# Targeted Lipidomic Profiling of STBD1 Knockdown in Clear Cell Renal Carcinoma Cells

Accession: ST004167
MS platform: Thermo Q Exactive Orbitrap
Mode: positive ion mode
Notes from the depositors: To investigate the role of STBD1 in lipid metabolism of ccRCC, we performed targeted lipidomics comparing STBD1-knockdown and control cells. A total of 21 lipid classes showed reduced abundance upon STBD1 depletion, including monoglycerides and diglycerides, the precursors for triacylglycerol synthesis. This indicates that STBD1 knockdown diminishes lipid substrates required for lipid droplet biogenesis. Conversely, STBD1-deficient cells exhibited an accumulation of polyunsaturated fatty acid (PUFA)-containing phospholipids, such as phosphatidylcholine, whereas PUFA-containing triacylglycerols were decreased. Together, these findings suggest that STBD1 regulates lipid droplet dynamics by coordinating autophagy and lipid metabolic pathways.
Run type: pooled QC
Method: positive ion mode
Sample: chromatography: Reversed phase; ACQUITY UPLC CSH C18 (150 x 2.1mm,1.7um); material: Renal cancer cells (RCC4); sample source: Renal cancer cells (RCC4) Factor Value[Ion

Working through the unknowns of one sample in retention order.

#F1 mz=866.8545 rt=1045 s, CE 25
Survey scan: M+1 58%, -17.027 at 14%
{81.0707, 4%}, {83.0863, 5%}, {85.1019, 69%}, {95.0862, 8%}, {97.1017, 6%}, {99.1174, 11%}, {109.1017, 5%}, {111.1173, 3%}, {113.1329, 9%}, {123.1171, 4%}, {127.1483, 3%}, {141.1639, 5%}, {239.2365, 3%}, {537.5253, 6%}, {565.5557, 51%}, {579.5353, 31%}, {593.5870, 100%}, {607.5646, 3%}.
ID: Tentative composition C55H112NO5+.

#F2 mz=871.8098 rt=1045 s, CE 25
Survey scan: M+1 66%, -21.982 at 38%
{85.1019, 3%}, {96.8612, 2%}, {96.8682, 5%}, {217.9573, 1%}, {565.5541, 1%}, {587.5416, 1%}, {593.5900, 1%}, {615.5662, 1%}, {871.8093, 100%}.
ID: Tentative composition C55H108NaO5+.

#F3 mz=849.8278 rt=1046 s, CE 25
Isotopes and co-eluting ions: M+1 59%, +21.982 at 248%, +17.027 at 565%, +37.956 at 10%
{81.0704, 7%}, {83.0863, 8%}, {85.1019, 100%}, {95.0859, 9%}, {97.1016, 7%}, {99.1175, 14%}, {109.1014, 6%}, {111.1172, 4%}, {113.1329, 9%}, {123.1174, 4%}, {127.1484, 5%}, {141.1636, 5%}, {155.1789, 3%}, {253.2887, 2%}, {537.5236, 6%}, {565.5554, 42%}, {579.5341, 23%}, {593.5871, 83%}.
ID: Tentative composition C55H109O5+.

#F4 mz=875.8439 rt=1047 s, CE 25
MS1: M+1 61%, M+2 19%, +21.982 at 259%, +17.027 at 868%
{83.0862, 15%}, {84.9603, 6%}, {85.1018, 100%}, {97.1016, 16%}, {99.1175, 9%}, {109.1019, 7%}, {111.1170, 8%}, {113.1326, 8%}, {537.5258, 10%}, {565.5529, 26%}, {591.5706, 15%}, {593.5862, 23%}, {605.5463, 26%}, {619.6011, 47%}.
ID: Tentative composition C57H111O5+.

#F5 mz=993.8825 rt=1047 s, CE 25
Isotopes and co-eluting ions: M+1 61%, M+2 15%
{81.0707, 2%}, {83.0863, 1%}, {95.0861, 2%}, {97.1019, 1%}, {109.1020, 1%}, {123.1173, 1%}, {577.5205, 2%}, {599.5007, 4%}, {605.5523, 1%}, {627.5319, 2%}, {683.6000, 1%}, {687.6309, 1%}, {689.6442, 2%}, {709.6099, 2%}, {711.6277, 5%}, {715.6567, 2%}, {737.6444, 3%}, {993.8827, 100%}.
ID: Likely formula C63H118O6 ([M+Na]+, ion C63H118NaO6+). Likely class: Glycerolipids. Confidence 0.86.
Peak assignments: 993.8827: C63H118NaO6+ precursor; 737.6444: C47H86NaO4+; 711.6277: C45H84NaO4+; 689.6442: C43H86NaO4+; 123.1173: C9H15+; 109.1020: C8H13+; 97.1019: C7H13+; 95.0861: C7H11+; 83.0863: C6H11+; 81.0707: C6H9+

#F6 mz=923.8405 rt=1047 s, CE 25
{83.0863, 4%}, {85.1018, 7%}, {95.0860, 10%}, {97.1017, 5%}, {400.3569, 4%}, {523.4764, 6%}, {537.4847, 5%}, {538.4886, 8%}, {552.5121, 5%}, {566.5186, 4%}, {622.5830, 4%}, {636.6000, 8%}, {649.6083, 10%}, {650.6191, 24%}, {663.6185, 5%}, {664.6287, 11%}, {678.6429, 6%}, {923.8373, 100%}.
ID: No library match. Formula: undetermined. Fragments with one fitting formula: 97.1017 C7H13+, 95.0860 C7H11+, 85.1018 C6H13+, 83.0863 C6H11+. The spectrum may be mixed.

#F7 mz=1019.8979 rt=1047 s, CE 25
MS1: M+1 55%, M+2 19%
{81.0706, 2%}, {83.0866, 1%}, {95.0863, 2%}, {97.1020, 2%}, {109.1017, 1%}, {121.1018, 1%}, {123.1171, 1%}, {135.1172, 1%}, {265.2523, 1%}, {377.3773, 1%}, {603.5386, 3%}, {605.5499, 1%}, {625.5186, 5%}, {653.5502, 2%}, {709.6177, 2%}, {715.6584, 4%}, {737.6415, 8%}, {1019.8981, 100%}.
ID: Tentative composition C65H120NaO6+. Confidence 0.79.
Peak assignments: 1019.8981: C65H120NaO6+ precursor; 715.6584: C45H88NaO4+; 709.6177: C47H81O4+; 653.5502: C41H74NaO4+; 625.5186: C39H70NaO4+; 605.5499: C37H74NaO4+; 603.5386: C39H71O4+; 377.3773: C24H50NaO+; 265.2523: C16H34NaO+; 135.1172: C10H15+; 123.1171: C9H15+; 121.1018: C9H13+; 109.1017: C8H13+; 97.1020: C7H13+; 95.0863: C7H11+; 83.0866: C6H11+; 81.0706: C6H9+

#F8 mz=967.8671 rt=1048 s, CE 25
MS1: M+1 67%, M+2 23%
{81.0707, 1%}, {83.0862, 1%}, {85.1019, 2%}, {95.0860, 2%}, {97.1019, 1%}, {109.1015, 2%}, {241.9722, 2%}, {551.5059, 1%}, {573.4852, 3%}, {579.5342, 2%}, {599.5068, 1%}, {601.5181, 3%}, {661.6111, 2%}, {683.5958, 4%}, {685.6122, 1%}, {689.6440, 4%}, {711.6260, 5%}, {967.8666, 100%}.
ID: Composition C61H116NaO6+; not identified further. Likely class: Glycerolipids. Confidence 0.98.
Peak assignments: 967.8666: C61H116NaO6+ precursor; 689.6440: C43H86NaO4+; 685.6122: C43H82NaO4+; 683.5958: C43H80NaO4+; 601.5181: C37H70NaO4+; 579.5342: C35H72NaO4+; 551.5059: C35H67O4+; 109.1015: C8H13+; 97.1019: C7H13+; 95.0860: C7H11+; 85.1019: C6H13+; 83.0862: C6H11+; 81.0707: C6H9+

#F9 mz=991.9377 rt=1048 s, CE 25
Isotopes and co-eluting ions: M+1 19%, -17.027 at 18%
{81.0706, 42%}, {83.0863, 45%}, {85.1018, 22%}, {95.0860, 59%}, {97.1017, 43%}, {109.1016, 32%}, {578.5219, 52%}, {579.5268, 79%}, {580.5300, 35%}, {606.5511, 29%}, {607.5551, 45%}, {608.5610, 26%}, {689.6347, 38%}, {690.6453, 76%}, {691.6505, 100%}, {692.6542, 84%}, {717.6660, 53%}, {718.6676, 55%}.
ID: Composition C62H123N2O6+; not identified further. Another ion of the same compound would help confirm this.

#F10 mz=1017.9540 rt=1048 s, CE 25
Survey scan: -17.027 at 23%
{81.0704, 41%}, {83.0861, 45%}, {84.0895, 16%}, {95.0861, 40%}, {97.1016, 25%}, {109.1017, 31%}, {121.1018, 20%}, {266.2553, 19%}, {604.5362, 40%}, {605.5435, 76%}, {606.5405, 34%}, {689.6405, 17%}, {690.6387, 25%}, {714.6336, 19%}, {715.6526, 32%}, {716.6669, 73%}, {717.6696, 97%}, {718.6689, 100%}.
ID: Composition C64H125N2O6+; not identified further. Another ion of the same compound would help confirm this.

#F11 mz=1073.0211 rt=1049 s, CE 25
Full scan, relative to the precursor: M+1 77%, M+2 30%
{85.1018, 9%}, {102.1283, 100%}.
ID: Tentative composition C69H134NO6+. Confidence 0.69.
Peak assignments: 85.1018: C6H13+

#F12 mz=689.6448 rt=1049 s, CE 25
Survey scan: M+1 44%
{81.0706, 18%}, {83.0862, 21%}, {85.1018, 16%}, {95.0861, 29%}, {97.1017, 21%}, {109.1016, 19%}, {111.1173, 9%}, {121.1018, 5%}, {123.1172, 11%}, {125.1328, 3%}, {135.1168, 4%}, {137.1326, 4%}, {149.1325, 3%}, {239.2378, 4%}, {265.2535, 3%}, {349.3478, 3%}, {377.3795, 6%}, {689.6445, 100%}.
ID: Tentative composition C45H85O4+. Confidence 0.88.
Peak assignments: 689.6445: C45H85O4+ precursor; 377.3795: C26H49O+; 349.3478: C24H45O+; 265.2535: C18H33O+; 239.2378: C16H31O+; 149.1325: C11H17+; 137.1326: C10H17+; 135.1168: C10H15+; 125.1328: C9H17+; 123.1172: C9H15+; 121.1018: C9H13+; 111.1173: C8H15+; 109.1016: C8H13+; 97.1017: C7H13+; 95.0861: C7H11+; 85.1018: C6H13+; 83.0862: C6H11+; 81.0706: C6H9+

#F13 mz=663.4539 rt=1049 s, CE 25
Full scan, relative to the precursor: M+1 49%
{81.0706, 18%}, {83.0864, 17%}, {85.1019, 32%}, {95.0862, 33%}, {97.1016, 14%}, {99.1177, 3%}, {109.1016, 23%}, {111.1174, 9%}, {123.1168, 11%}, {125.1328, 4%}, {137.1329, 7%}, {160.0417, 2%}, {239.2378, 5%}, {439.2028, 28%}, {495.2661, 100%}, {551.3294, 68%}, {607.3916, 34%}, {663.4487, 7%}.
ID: [M+H]+ of C42H63O4P, probably Tris(2,4-di-tert-butylphenyl)phosphate, CC(C)(C)c1ccc(OP(=O)(Oc2ccc(C(C)(C)C)cc2C(C)(C)C)Oc2ccc(C(C)(C)C)cc2C(C)(C)C)c(C(C)(C)C)c1. Confidence 0.74.
Peak assignments: 663.4487: C42H64O4P+ precursor; 551.3294: C34H48O4P+; 239.2378: C16H31O+; 137.1329: C10H17+; 125.1328: C9H17+; 123.1168: C9H15+; 111.1174: C8H15+; 109.1016: C8H13+; 97.1016: C7H13+; 95.0862: C7H11+; 85.1019: C6H13+; 83.0864: C6H11+; 81.0706: C6H9+
Ranked candidates for C42H63O4P [M+H]+: Tris(2,4-di-tert-butylphenyl)phosphate, CC(C)(C)c1ccc(OP(=O)(Oc2ccc(C(C)(C)C)cc2C(C)(C)C)Oc2ccc(C(C)(C)C)cc2C(C)(C)C)c(C(C)(C)C)c1: 0.74; tris(3,5-ditert-butylphenyl) phosphate, CC(C)(C)c1cc(OP(=O)(Oc2cc(C(C)(C)C)cc(C(C)(C)C)c2)Oc2cc(C(C)(C)C)cc(C(C)(C)C)c2)cc(C(C)(C)C)c1: 0.04; something else: 0.22

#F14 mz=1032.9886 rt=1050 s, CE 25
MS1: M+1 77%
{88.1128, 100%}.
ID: Tentative composition C66H130NO6+. This scan alone may not settle the call. Confidence 0.70.

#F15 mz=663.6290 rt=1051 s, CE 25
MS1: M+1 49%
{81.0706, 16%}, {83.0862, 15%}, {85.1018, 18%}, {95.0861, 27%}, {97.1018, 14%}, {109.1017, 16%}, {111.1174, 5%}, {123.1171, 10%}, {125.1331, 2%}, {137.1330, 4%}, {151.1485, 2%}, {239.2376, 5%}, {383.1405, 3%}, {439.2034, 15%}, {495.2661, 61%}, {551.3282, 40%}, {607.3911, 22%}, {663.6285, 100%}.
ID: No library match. Formula: undetermined. Fragments with one fitting formula: 137.1330 C10H17+, 123.1171 C9H15+, 111.1174 C8H15+, 109.1017 C8H13+, 97.1018 C7H13+, 95.0861 C7H11+, 85.1018 C6H13+, 83.0862 C6H11+, 81.0706 C6H9+.

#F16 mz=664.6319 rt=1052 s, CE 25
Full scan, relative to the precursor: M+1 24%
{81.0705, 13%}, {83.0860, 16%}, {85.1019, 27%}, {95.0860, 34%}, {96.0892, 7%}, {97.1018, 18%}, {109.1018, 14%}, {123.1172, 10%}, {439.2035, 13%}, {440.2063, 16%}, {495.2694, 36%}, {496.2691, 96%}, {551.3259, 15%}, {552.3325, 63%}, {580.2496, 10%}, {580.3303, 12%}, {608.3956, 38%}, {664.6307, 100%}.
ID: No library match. Formula: undetermined. Fragments with one fitting formula: 123.1172 C9H15+, 109.1018 C8H13+, 97.1018 C7H13+, 95.0860 C7H11+, 85.1019 C6H13+, 83.0860 C6H11+, 81.0705 C6H9+.

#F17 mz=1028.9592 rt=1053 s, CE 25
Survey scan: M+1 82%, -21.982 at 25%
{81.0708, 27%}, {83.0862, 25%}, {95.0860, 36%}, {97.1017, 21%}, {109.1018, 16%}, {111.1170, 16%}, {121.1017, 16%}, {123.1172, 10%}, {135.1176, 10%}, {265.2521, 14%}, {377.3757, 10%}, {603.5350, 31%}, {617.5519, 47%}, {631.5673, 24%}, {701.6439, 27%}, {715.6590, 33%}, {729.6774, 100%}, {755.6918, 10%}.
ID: Likely formula C66H122O6 ([M+NH4]+, ion C66H126NO6+). Confidence 0.86.
Peak assignments: 729.6774: C48H89O4+; 631.5673: C41H75O4+; 617.5519: C40H73O4+; 135.1176: C10H15+; 123.1172: C9H15+; 121.1017: C9H13+; 111.1170: C8H15+; 109.1018: C8H13+; 97.1017: C7H13+; 95.0860: C7H11+; 83.0862: C6H11+; 81.0708: C6H9+

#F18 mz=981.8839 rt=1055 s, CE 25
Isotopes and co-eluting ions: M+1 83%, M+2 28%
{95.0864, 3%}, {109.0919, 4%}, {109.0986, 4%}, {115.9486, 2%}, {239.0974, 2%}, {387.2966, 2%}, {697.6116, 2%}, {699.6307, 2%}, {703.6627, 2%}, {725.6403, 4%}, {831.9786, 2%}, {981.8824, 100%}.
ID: Composition C62H118NaO6+; not identified further. Another ion of the same compound would help confirm this.

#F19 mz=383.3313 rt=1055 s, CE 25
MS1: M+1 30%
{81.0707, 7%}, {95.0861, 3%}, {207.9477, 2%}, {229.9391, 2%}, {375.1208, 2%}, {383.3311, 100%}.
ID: Tentative composition C27H43O+. Confidence 0.88.
Peak assignments: 383.3311: C27H43O+ precursor; 95.0861: C7H11+; 81.0707: C6H9+
Ranked candidates for C27H42O [M+H]+: 3,5-cholestadien-7-one, CC(C)CCCC(C)C1CCC2C3C(=O)C=C4C=CCCC4(C)C3CCC12C: 0.41; CC(C)CCCC(C)C1CCC2C3C(C=O)=C4C=CCCC4(C)C3CCC12C: 0.10; CC(C)CCCC(C)C1CCC2C3CC=C4C(=O)C=CCC4(C)C3CCC12C: 0.05; something else: 0.44

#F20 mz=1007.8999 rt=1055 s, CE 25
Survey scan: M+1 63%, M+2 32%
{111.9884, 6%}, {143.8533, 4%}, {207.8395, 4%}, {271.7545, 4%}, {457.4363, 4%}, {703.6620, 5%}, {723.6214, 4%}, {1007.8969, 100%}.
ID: Tentative composition C64H120NaO6+. Another ion of the same compound would help confirm this.

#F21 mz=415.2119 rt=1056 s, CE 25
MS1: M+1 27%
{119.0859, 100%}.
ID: Tentative composition C24H31O6+. Confidence 0.79.
Peak assignments: 119.0859: C9H11+
Ranked candidates for C24H30O6 [M+H]+: Dimethyldibenzylidene sorbitol, Cc1ccc(C2OC3COC(c4ccc(C)c(C)c4)OC3C(C(O)CO)O2)cc1C: 0.27; CCc1ccc(C2OC3COC(c4ccc(CC)cc4)OC3C(C(O)CO)O2)cc1: 0.07; something else: 0.66

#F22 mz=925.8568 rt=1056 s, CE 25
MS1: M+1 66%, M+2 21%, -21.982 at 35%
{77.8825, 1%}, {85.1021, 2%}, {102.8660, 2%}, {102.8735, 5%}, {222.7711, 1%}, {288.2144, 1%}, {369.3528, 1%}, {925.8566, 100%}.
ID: Composition C59H114NaO5+; not identified further. Another ion of the same compound would help confirm this.

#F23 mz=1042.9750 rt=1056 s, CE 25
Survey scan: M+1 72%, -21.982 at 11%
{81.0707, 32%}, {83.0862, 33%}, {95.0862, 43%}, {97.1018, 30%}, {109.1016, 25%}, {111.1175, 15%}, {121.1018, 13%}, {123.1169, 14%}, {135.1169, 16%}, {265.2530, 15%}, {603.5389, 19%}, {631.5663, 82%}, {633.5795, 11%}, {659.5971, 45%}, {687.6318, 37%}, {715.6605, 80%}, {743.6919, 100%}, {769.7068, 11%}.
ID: Composition C67H128NO6+; not identified further.

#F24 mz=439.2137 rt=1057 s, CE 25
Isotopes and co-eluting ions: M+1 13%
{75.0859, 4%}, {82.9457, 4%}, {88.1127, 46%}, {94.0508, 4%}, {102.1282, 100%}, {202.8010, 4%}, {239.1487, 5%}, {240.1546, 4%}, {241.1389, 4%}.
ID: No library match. Formula: undetermined. Fragments with one fitting formula: 102.1282 C6H16N+, 88.1127 C5H14N+.

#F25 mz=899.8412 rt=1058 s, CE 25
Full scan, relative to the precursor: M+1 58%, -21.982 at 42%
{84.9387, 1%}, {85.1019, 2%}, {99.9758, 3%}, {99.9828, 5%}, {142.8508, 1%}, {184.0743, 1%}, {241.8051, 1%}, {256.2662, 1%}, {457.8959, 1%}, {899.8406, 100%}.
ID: Composition C57H112NaO5+; not identified further. Another ion of the same compound would help confirm this.
